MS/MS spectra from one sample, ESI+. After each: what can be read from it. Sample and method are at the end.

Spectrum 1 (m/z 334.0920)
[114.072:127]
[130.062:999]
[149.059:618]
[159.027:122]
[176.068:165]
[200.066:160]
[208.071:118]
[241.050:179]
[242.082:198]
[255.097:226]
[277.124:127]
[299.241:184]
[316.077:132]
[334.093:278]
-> Best ion formula, uncertain: C16H16NO7+. A better scan would help confirm this. Retention time: 2.5 min.
Annotated peaks: 149.059: C9H9O2+ loss of C7H7NO5 | 159.027: C6H7O5+ loss of C10H9NO2 | 176.068: C10H10NO2+ loss of C6H6O5 | 241.050: C14H9O4+ loss of C2H7NO3 | 242.082: C14H12NO3+ loss of C2H4O4 | 316.077: C16H14NO6+ loss of H2O | 334.093: C16H16NO7+ precursor

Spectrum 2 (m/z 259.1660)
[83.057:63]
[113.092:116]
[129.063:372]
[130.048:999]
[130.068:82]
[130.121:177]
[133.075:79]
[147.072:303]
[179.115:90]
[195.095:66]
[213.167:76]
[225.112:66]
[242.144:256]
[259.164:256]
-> Best ion formula, uncertain: C12H23N2O4+. A better scan would help confirm this. Some main peaks are unassigned, so the spectrum may be mixed. Retention time: 2.7 min.

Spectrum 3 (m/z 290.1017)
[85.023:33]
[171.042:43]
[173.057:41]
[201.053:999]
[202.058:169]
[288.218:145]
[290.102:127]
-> Ion formula C15H16NO5+; adduct and structure open. Class: Carboxylic acids and derivatives. A better scan would help confirm this. Retention time: 3.1 min.
Annotated peaks: 171.042: C11H7O2+ loss of C4H9NO3 | 201.053: C12H9O3+ loss of C3H7NO2 | 290.102: C15H16NO5+ precursor

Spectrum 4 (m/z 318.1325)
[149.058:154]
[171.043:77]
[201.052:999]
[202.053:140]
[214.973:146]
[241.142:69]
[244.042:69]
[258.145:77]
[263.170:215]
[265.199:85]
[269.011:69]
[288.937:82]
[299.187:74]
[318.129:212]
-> Best ion formula, uncertain: C17H20NO5+. A better scan would help confirm this. Retention time: 3.3 min.
Annotated peaks: 149.058: C9H9O2+ loss of C8H11NO3 | 171.043: C11H7O2+ loss of C6H13NO3 | 201.052: C12H9O3+ loss of C5H11NO2 | 318.129: C17H20NO5+ precursor

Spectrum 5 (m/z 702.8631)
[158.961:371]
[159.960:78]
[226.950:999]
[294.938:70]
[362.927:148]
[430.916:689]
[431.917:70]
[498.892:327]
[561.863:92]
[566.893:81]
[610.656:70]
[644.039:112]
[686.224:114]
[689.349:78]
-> Reads as salt cluster ion (C10H6O16F6Na9+). Retention time: 7.5 min.

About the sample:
Species: Homo sapiens
Instrument: maXis
Sample: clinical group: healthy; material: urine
Data set: DrugMetabolism
Accession: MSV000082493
